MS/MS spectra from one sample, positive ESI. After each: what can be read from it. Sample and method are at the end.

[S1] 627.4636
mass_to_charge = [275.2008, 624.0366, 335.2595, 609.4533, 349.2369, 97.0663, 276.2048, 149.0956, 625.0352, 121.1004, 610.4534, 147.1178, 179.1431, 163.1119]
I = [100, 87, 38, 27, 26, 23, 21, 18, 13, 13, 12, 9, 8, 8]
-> Tentative composition C39H63O6+. Estimated probability 0.57. Observed at 606 s.
Assigned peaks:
- 121.1004 C9H13+
- 147.1178 C11H15+
- 149.0956 C10H13O+
- 163.1119 C11H15O+
- 179.1431 C12H19O+
- 275.2008 C18H27O2+
- 335.2595 C21H35O3+
- 349.2369 C21H33O4+
- 609.4533 C39H61O5+ (loss of H2O)

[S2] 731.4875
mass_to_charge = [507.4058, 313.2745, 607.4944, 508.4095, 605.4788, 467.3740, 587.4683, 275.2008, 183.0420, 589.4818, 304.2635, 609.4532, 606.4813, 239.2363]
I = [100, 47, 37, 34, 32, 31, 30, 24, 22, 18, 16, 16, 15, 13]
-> No annotation. Observed at 600 s.

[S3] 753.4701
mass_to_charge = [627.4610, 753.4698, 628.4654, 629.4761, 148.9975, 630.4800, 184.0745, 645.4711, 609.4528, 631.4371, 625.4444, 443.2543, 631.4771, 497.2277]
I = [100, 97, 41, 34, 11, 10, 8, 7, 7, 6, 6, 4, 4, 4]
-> Candidate ion formulas, none certain: C43H65N2O9+, score 0.15. Observed at 601 s.

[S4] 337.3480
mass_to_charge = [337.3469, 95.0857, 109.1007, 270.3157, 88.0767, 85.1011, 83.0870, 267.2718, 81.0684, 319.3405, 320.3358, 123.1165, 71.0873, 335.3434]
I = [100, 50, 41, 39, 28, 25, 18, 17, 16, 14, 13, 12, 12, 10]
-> By mass alone: 123.1165 C9H15+, 109.1007 C8H13+, 95.0857 C7H11+, 88.0767 C4H10NO+, 85.1011 C6H13+. Observed at 606 s.

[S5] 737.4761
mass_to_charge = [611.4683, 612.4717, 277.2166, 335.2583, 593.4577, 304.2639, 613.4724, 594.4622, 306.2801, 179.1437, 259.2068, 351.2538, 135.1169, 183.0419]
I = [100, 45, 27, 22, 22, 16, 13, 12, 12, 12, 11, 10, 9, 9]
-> By mass alone: 135.1169 C10H15+. Observed at 607 s.

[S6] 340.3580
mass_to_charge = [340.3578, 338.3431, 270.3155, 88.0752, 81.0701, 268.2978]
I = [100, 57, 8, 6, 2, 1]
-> Ion C22H46NO+, likely [M+H]+ of C22H45NO; structure open. Observed at 605 s.

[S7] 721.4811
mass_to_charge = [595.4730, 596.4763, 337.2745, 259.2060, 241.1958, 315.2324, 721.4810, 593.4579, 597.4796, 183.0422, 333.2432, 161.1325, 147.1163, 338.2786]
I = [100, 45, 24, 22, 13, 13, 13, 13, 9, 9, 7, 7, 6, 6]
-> [M+H]+ of C41H69O8P; a weak lead is CCC=CCC=CCC=CCC=CCCCCC(=O)OC(COC(=O)CCCCCCCC=CCC=CCCCCC)COP(=O)(O)OCC or something close to it. Likely class: Glycerophospholipids. Estimated probability 0.52. Observed at 607 s.
Structure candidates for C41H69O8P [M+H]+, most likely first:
- CCC=CCC=CCC=CCC=CCCCCC(=O)OC(COC(=O)CCCCCCCC=CCC=CCCCCC)COP(=O)(O)OCC (0.52)
- CCC=CCC=CCC=CCCCCCCCCCC(=O)OC(COC(=O)CCCCCC=CCC=CCC=CCC)COP(=O)(O)OCC (0.03)
- other (0.45)
Assigned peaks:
- 147.1163 C11H15+
- 161.1325 C12H17+
- 183.0422 C5H12O5P+
- 241.1958 C18H25+
- 259.2060 C18H27O+
- 315.2324 C21H31O2+
- 333.2432 C21H33O3+
- 337.2745 C21H37O3+
- 721.4810 C41H70O8P+ precursor

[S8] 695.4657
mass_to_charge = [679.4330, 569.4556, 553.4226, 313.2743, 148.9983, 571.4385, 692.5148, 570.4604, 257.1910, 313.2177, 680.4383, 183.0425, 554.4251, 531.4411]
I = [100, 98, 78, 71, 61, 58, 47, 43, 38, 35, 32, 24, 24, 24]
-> Tentative composition C39H68O8P+. Likely class: Glycerophospholipids. Estimated probability 0.80. Observed at 603 s.
Structure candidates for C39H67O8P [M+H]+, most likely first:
- CCC=CCC=CCC=CCC=CCCCCC(=O)OC(COC(=O)CCCCCCCC=CCCCCCC)COP(=O)(O)OCC (0.19)
- CCC=CCC=CCC=CCC=CCC=CCC(=O)OC(COC(=O)CCCCCCCCCCCCCCC)COP(=O)(O)OCC (0.14)
- CCC=CCC=CCC=CCCCCCCCC(=O)OC(COC(=O)CCCCCCCC=CCC=CCCC)COP(=O)(O)OCC (0.12)
- CCC=CCC=CCC=CCCCCCC(=O)OC(COC(=O)CCCCCCCC=CCC=CCCCCC)COP(=O)(O)OCC (0.07)
- CCC=CCC=CCC=CCC=CCCCCCCC(=O)OC(COC(=O)CCCCCCCC=CCCCC)COP(=O)(O)OCC (0.05)
- other (0.43)
Assigned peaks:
- 257.1910 C18H25O+
- 313.2177 C21H29O2+
- 313.2743 C19H37O3+
- 531.4411 C34H59O4+ (loss of C5H9O4P)
- 571.4385 C36H59O5+ (loss of C3H9O3P)
- 679.4330 C38H64O8P+ (loss of CH4)

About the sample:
Source given for the study: food metagenome
Instrument: maXis
Preparation in this study: Samples extracted in ethanol following FoodOmics protocols; C18 reversed-phase UHPLC with Bruker maXis Impact QTOF, positive polarity, LC-MS and LC-MS/MS.
This injection: treatment: raw; material: brussel sprout; method: C18 RP-UHPLC, maXis Impact QTOF, positive mode; extract: ethanol
Dataset: Qiime2 Metabolomics Plugin - Tutorial - Categorical Data
Accession: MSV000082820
